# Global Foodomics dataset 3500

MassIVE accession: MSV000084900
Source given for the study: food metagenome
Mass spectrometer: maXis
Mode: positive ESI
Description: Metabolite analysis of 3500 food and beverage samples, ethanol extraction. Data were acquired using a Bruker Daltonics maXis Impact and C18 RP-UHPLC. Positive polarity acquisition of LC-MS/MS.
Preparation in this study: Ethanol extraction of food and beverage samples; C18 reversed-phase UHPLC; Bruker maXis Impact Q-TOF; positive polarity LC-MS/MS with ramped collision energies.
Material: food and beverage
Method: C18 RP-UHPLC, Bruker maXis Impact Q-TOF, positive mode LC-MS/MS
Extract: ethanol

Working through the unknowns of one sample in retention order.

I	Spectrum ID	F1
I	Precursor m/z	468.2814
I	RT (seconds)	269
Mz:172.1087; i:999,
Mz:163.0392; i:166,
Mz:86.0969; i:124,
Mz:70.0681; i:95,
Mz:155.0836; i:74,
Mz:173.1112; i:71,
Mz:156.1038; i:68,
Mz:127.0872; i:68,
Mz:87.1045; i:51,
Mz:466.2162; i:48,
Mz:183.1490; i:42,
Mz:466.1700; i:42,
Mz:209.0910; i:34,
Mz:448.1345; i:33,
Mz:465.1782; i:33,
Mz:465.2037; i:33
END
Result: Fragments with one fitting formula: 172.1087 C7H14N3O2+, 127.0872 C6H11N2O+, 86.0969 C5H12N+. Formula: undetermined. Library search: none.

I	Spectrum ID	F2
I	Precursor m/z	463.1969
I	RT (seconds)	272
Mz:188.0702; i:999; ann:C11H10NO2+,
Mz:120.0818; i:318; ann:C8H10N+,
Mz:146.0611; i:244; ann:C9H8NO+,
Mz:159.0937; i:209,
Mz:231.1126; i:159; ann:C13H15N2O2+,
Mz:189.0738; i:151,
Mz:205.0984; i:128; ann:C11H13N2O2+,
Mz:461.1437; i:92,
Mz:299.1096; i:80,
Mz:144.0802; i:70; ann:C10H10N+,
Mz:121.0840; i:68,
Mz:163.0379; i:65,
Mz:186.0896; i:52,
Mz:130.0657; i:41; ann:C9H8N+,
Mz:232.1169; i:38,
Mz:217.1008; i:38,
Mz:460.2234; i:37,
Mz:446.1677; i:36,
Mz:84.0436; i:35,
Mz:132.0790; i:34,
Mz:187.0772; i:32,
Mz:460.1976; i:32
END
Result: Likely formula C25H26N4O5 ([M+H]+, ion C25H27N4O5+). Likely class: Carboxylic acids and derivatives.
Possible structures for C25H26N4O5 [M+H]+ (probability): O=C1CCC(C(=O)NC(Cc2ccccc2)C(=O)NC(Cc2c[nH]c3ccccc23)C(=O)O)N1 (in silico), p=0.18; O=C(CCC1NC(=O)C(Cc2ccccc2)NC1=O)NC(Cc1c[nH]c2ccccc12)C(=O)O, p=0.10; other, p=0.72

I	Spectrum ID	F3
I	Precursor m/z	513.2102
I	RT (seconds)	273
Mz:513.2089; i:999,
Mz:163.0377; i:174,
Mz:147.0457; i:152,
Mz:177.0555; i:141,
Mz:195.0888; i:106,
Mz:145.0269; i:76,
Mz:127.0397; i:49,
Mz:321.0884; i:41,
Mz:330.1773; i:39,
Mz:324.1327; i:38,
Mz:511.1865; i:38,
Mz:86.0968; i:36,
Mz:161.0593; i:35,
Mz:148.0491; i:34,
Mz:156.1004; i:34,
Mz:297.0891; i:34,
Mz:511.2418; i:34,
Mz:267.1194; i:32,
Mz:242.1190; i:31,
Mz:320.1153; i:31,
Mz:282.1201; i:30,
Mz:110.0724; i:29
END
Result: Fragments with one fitting formula: 127.0397 C6H7O3+, 86.0968 C5H12N+. Formula: undetermined. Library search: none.

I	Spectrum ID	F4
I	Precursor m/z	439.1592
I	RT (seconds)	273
Mz:163.0392; i:999,
Mz:164.0424; i:115,
Mz:135.0442; i:103; ann:C8H7O2+,
Mz:145.0291; i:101; ann:C9H5O2+
END
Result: Likely formula C21H26O10 ([M+H]+, ion C21H27O10+).

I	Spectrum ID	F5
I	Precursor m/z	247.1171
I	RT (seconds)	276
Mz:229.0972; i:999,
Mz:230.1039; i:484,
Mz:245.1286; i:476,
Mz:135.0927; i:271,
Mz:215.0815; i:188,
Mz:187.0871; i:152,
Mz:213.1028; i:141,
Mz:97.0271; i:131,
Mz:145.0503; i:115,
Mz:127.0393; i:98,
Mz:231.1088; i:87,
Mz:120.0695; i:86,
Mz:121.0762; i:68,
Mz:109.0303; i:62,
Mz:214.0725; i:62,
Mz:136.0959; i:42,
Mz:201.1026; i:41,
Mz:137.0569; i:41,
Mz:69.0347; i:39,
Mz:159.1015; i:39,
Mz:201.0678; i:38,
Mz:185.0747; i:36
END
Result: Fragments with one fitting formula: 127.0393 C6H7O3+, 121.0762 C7H9N2+. Formula: undetermined. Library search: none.

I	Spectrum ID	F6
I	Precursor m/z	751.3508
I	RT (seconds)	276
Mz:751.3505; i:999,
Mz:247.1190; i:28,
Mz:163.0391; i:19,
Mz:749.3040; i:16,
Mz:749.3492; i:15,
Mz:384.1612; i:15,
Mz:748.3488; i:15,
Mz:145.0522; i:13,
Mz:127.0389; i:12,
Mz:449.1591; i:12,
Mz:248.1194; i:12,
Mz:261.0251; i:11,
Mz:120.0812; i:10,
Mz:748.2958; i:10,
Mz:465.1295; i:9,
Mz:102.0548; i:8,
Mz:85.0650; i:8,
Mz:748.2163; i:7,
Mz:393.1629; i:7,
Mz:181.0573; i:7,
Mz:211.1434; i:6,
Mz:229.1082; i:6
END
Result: Fragments with one fitting formula: 127.0389 C6H7O3+, 120.0812 C8H10N+, 102.0548 C4H8NO2+, 85.0650 C5H9O+. Formula: undetermined. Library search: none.

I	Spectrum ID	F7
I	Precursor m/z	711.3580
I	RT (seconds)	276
Mz:247.1176; i:999; ann:C11H19O6+,
Mz:229.1068; i:256; ann:C11H17O5+,
Mz:127.0395; i:223; ann:C6H7O3+,
Mz:145.0496; i:191; ann:C6H9O4+,
Mz:248.1218; i:151,
Mz:85.0656; i:151; ann:C5H9O+,
Mz:211.0967; i:118; ann:C11H15O4+,
Mz:285.1845; i:92; ann:C19H25O2+,
Mz:169.0859; i:43; ann:C9H13O3+,
Mz:230.1110; i:36
END
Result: Tentative composition C36H55O14+.

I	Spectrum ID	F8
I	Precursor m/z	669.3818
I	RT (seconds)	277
Mz:425.2032; i:999; ann:C19H29N4O7+,
Mz:397.2081; i:739,
Mz:312.1197; i:727; ann:C13H18N3O6+,
Mz:86.0980; i:467,
Mz:245.1875; i:366,
Mz:398.2104; i:238,
Mz:426.2069; i:211,
Mz:538.2855; i:185,
Mz:284.1234; i:163; ann:C10H16N6O4+•,
Mz:163.0399; i:154,
Mz:241.0811; i:149; ann:C8H11N5O4+•,
Mz:313.1220; i:138,
Mz:207.0673; i:124; ann:C12H7N4+,
Mz:199.1805; i:106; ann:C11H23N2O+,
Mz:177.0552; i:93; ann:C10H9O3+,
Mz:157.1334; i:92; ann:C8H17N2O+,
Mz:227.1743; i:83,
Mz:246.1894; i:75,
Mz:539.2902; i:59,
Mz:285.1290; i:57,
Mz:380.1837; i:51,
Mz:213.0848; i:49
END
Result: Likely formula C31H52N6O10 ([M+H]+, ion C31H53N6O10+).

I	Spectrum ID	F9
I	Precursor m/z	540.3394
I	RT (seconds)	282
Mz:191.0703; i:999; ann:C11H11O3+,
Mz:86.0977; i:617,
Mz:245.1871; i:248; ann:C12H25N2O3+,
Mz:296.1584; i:211,
Mz:177.0549; i:190; ann:C10H9O3+,
Mz:381.2534; i:147; ann:C24H33N2O2+,
Mz:199.1810; i:125; ann:C11H23N2O+,
Mz:163.0369; i:98,
Mz:145.0279; i:90; ann:C9H5O2+,
Mz:268.1660; i:88; ann:C13H22N3O3+,
Mz:183.0757; i:78,
Mz:155.0829; i:77,
Mz:87.0991; i:70,
Mz:163.0777; i:63,
Mz:227.1745; i:60,
Mz:409.2451; i:57; ann:C20H33N4O5+,
Mz:538.2115; i:55,
Mz:297.1638; i:52,
Mz:325.1089; i:49,
Mz:160.0772; i:48,
Mz:132.0988; i:48,
Mz:195.0869; i:47; ann:C7H15O6+
END
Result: Likely formula C26H45N5O7 ([M+H]+, ion C26H46N5O7+). Likely class: Polypeptides. This scan alone may not settle the call.

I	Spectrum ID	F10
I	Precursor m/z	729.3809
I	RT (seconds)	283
Mz:245.1130; i:999; ann:C10H17N2O5+,
Mz:120.0807; i:311; ann:C8H10N+,
Mz:372.1927; i:115; ann:C20H26N3O4+,
Mz:163.0384; i:101,
Mz:727.3199; i:87,
Mz:246.1164; i:85,
Mz:727.2409; i:85,
Mz:86.0979; i:74,
Mz:147.0443; i:65; ann:C9H7O2+,
Mz:726.2405; i:62,
Mz:121.0829; i:47,
Mz:373.1923; i:47,
Mz:726.3363; i:47,
Mz:726.3792; i:47,
Mz:148.0604; i:46; ann:C5H10NO4+,
Mz:227.1030; i:46; ann:C10H15N2O4+,
Mz:726.2800; i:46,
Mz:197.1311; i:44,
Mz:358.1931; i:43,
Mz:110.0706; i:38,
Mz:485.2776; i:38,
Mz:326.1334; i:37
END
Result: Likely formula C36H52N6O10 ([M+H]+, ion C36H53N6O10+).

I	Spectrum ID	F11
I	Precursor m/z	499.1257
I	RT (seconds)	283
Mz:163.0392; i:999,
Mz:319.0819; i:212; ann:C16H15O7+,
Mz:145.0288; i:166; ann:C9H5O2+,
Mz:135.0448; i:129; ann:C8H7O2+,
Mz:497.1427; i:91,
Mz:164.0418; i:82,
Mz:195.0882; i:74,
Mz:246.1167; i:73,
Mz:382.1234; i:72,
Mz:147.0437; i:71; ann:C9H7O2+,
Mz:245.0927; i:67,
Mz:160.0760; i:64,
Mz:120.0802; i:62,
Mz:181.0494; i:62; ann:C9H9O4+,
Mz:262.0844; i:62,
Mz:268.1271; i:61,
Mz:271.0968; i:61; ann:C16H15O4+,
Mz:496.1579; i:56,
Mz:253.0872; i:54; ann:C16H13O3+,
Mz:240.1189; i:54
END
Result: [M+H-H2O]+ of C25H24O12; a weak lead is Isochlorogenic acid A, O=C(C=Cc1ccc(O)c(O)c1)OC1CC(O)(C(=O)O)CC(OC(=O)C=Cc2ccc(O)c(O)c2)C1O or something close to it. This scan alone may not settle the call.
Possible structures (probability): Isochlorogenic acid A, O=C(C=Cc1ccc(O)c(O)c1)OC1CC(O)(C(=O)O)CC(OC(=O)C=Cc2ccc(O)c(O)c2)C1O as [M+H-H2O]+, p=0.41; 3,4-di-O-caffeoylquinic acid, O=C(C=Cc1ccc(O)c(O)c1)OC1CC(O)(C(=O)O)CC(O)C1OC(=O)C=Cc1ccc(O)c(O)c1 as [M+H-H2O]+, p=0.04; Cynarin, O=C(C=Cc1ccc(O)c(O)c1)OC1CC(OC(=O)C=Cc2ccc(O)c(O)c2)(C(=O)O)CC(O)C1O as [M+H-H2O]+, p=0.04; 3,4-Dicaffeoyl-1,5-quinolactone, O=C(C=Cc1ccc(O)c(O)c1)OC1CC2(O)CC(OC2=O)C1OC(=O)C=Cc1ccc(O)c(O)c1 as [M+H]+, p=0.03; other, p=0.48

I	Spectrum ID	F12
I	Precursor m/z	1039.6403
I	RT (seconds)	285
Mz:1039.6383; i:999; ann:C49H87N10O14+ precursor,
Mz:680.4375; i:552,
Mz:793.5178; i:544,
Mz:310.2135; i:521; ann:C16H28N3O3+,
Mz:510.3300; i:445,
Mz:609.3947; i:322,
Mz:906.6017; i:305,
Mz:681.4338; i:280,
Mz:591.3878; i:263,
Mz:492.3180; i:259,
Mz:794.5219; i:220,
Mz:581.3683; i:179,
Mz:907.6035; i:158,
Mz:409.2811; i:156,
Mz:211.1438; i:155; ann:C11H19N2O2+,
Mz:393.2495; i:137,
Mz:385.2462; i:135,
Mz:694.4522; i:122,
Mz:411.2629; i:116; ann:C21H31N8O+,
Mz:592.3892; i:105,
Mz:610.4001; i:103,
Mz:484.3106; i:103; ann:C18H42N7O8+
END
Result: Tentative composition C49H87N10O14+.

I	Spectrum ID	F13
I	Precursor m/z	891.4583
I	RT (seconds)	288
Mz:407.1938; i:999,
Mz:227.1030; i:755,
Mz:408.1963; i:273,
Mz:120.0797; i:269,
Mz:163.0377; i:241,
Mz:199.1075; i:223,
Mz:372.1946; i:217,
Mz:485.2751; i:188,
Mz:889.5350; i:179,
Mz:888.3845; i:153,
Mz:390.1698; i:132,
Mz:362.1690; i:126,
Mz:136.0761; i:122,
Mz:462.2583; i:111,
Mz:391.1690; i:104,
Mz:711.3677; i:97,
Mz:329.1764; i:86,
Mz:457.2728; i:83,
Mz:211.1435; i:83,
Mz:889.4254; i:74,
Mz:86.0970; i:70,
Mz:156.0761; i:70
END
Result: Fragments with one fitting formula: 136.0761 C8H10NO+, 86.0970 C5H12N+. Formula: undetermined. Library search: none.

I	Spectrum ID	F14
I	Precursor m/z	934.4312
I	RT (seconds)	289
Mz:436.2196; i:999,
Mz:565.2639; i:900,
Mz:454.2302; i:642,
Mz:583.2736; i:569; ann:C25H39N6O10+,
Mz:325.1895; i:501; ann:C16H21N8+,
Mz:353.1797; i:496,
Mz:231.0981; i:394; ann:C9H15N2O5+,
Mz:352.1652; i:362,
Mz:437.2229; i:324,
Mz:566.2663; i:308,
Mz:584.2742; i:265,
Mz:205.0977; i:237; ann:C11H13N2O2+,
Mz:213.0872; i:220; ann:C9H13N2O4+,
Mz:730.3417; i:219; ann:C34H48N7O11+,
Mz:455.2350; i:210,
Mz:378.1656; i:200; ann:C18H24N3O6+,
Mz:254.1519; i:182; ann:C14H22O4+•,
Mz:86.0960; i:143; ann:C5H12N+,
Mz:120.0807; i:136; ann:C8H10N+,
Mz:163.0417; i:126,
Mz:188.0698; i:123; ann:C9H8N4O+•,
Mz:354.1831; i:106
END
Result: Tentative composition C45H60N9O13+.

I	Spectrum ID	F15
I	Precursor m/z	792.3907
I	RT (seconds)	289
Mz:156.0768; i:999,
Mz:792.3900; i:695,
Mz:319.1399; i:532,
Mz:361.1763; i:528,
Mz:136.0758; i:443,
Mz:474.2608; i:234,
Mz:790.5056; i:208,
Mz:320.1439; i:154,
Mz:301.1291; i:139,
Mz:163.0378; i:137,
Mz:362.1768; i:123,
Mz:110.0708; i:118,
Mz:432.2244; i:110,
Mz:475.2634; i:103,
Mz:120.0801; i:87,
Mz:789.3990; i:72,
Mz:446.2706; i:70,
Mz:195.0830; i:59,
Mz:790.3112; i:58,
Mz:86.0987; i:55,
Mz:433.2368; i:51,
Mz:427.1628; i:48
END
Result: Fragments with one fitting formula: 156.0768 C6H10N3O2+, 136.0758 C8H10NO+. Formula: undetermined. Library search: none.

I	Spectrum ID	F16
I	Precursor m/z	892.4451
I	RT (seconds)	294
Mz:408.1765; i:999,
Mz:227.1030; i:238; ann:C10H15N2O4+,
Mz:409.1792; i:222,
Mz:120.0816; i:219; ann:C8H10N+,
Mz:372.1910; i:153,
Mz:199.1078; i:90; ann:C9H15N2O3+,
Mz:485.2750; i:79; ann:C25H41O9+,
Mz:293.1171; i:69; ann:C19H17O3+,
Mz:163.0394; i:59,
Mz:311.1237; i:55; ann:C14H19N2O6+,
Mz:86.0976; i:50,
Mz:521.2581; i:40; ann:C20H37N6O10+,
Mz:410.1841; i:40,
Mz:457.2808; i:37,
Mz:442.1849; i:32,
Mz:390.1606; i:31
END
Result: Likely formula C45H61N7O12 ([M+H]+, ion C45H62N7O12+).

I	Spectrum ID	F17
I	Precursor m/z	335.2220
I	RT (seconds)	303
Mz:253.1945; i:999,
Mz:299.2015; i:572; ann:C20H27O2+ (loss of 2 H2O),
Mz:271.2072; i:415,
Mz:145.1013; i:372; ann:C11H13+,
Mz:159.1177; i:322; ann:C12H15+,
Mz:197.1326; i:317,
Mz:173.1315; i:312,
Mz:131.0853; i:283; ann:C10H11+,
Mz:171.1170; i:262; ann:C13H15+,
Mz:105.0705; i:229; ann:C8H9+,
Mz:147.1162; i:209; ann:C11H15+,
Mz:211.1483; i:200,
Mz:161.1328; i:190; ann:C12H17+,
Mz:163.1109; i:187,
Mz:143.0849; i:182; ann:C11H11+,
Mz:155.0845; i:163,
Mz:135.1174; i:161; ann:C10H15+,
Mz:133.1024; i:160; ann:C10H13+,
Mz:157.0994; i:156,
Mz:121.1020; i:153; ann:C9H13+,
Mz:254.1993; i:145,
Mz:109.1015; i:142; ann:C8H13+
END
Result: Likely formula C20H30O4 ([M+H]+, ion C20H31O4+).

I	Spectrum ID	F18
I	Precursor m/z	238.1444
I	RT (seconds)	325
Mz:178.1228; i:999; ann:C11H16NO+ (loss of C2H4O2),
Mz:136.1124; i:324; ann:C9H14N+,
Mz:148.0762; i:223; ann:C9H10NO+ (loss of C4H10O2),
Mz:109.0654; i:106; ann:C7H9O+,
Mz:238.1444; i:104; ann:C13H20NO3+ precursor,
Mz:179.1263; i:67,
Mz:119.0865; i:59; ann:C9H11+,
Mz:137.0952; i:58,
Mz:149.0803; i:47,
Mz:135.1052; i:38,
Mz:121.0896; i:37,
Mz:108.0824; i:36,
Mz:150.1287; i:36,
Mz:162.0928; i:34
END
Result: Likely formula C13H19NO3 ([M+H]+, ion C13H20NO3+).

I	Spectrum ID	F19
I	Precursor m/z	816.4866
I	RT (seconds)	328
Mz:136.0760; i:999; ann:C8H10NO+,
Mz:501.2707; i:777,
Mz:572.3080; i:665; ann:C29H42N5O7+,
Mz:338.2077; i:478; ann:C17H28N3O4+,
Mz:473.2760; i:281,
Mz:502.2736; i:265,
Mz:573.3113; i:264,
Mz:685.3913; i:122; ann:C35H53N6O8+,
Mz:86.0973; i:119; ann:C5H12N+,
Mz:137.0792; i:100,
Mz:235.1081; i:100; ann:C12H15N2O3+,
Mz:348.1924; i:97; ann:C18H26N3O4+,
Mz:339.2110; i:96,
Mz:474.2808; i:96,
Mz:245.1863; i:87; ann:C12H25N2O3+,
Mz:310.2131; i:77; ann:C16H28N3O3+,
Mz:686.3964; i:70,
Mz:185.1287; i:67; ann:C9H17N2O2+,
Mz:157.1339; i:59; ann:C8H17N2O+,
Mz:249.1598; i:53; ann:C14H21N2O2+,
Mz:503.2791; i:46,
Mz:574.3134; i:45
END
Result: Likely formula C41H65N7O10 ([M+H]+, ion C41H66N7O10+).

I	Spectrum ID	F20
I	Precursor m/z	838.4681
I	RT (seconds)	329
Mz:838.4695; i:999; ann:C41H65N7NaO10+ precursor,
Mz:725.3842; i:155; ann:C35H54N6NaO9+,
Mz:726.3883; i:33,
Mz:501.2756; i:21; ann:C31H37N2O4+,
Mz:727.3920; i:18,
Mz:612.2951; i:18; ann:C34H44O10+•,
Mz:136.0775; i:16,
Mz:707.3732; i:16; ann:C35H52N6NaO8+,
Mz:679.3845; i:16,
Mz:835.4111; i:16,
Mz:338.2119; i:14; ann:C22H28NO2+,
Mz:427.7244; i:14,
Mz:572.3051; i:13,
Mz:835.3706; i:11,
Mz:836.4490; i:11,
Mz:836.3030; i:10
END
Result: Likely formula C41H65N7O10 ([M+Na]+, ion C41H65N7NaO10+).

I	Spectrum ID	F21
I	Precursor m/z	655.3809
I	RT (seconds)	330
Mz:281.1493; i:999; ann:C14H21N2O4+,
Mz:228.1708; i:719; ann:C11H22N3O2+,
Mz:183.1499; i:676; ann:C10H19N2O+,
Mz:211.1447; i:257; ann:C11H19N2O2+,
Mz:428.2136; i:246; ann:C18H30N5O7+,
Mz:70.0664; i:184,
Mz:282.1498; i:140,
Mz:229.1725; i:93,
Mz:184.1527; i:92,
Mz:429.2196; i:83,
Mz:525.2643; i:73,
Mz:347.1717; i:57; ann:C17H23N4O4+,
Mz:652.2438; i:54,
Mz:212.1497; i:48,
Mz:653.2608; i:48,
Mz:217.1356; i:44,
Mz:283.1526; i:43,
Mz:86.0978; i:40,
Mz:136.0807; i:36
END
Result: Likely formula C34H50N6O7 ([M+H]+, ion C34H51N6O7+).

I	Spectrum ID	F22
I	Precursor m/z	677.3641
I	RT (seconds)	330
Mz:677.3632; i:999; ann:C34H50N6NaO7+ precursor,
Mz:494.2753; i:150; ann:C25H37N5NaO4+,
Mz:495.2746; i:46,
Mz:347.1704; i:30; ann:C15H24N4NaO4+,
Mz:422.2016; i:21; ann:C17H29N5NaO6+,
Mz:250.1510; i:18; ann:C8H20N5O4+,
Mz:675.3497; i:18
END
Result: Tentative composition C34H50N6NaO7+.
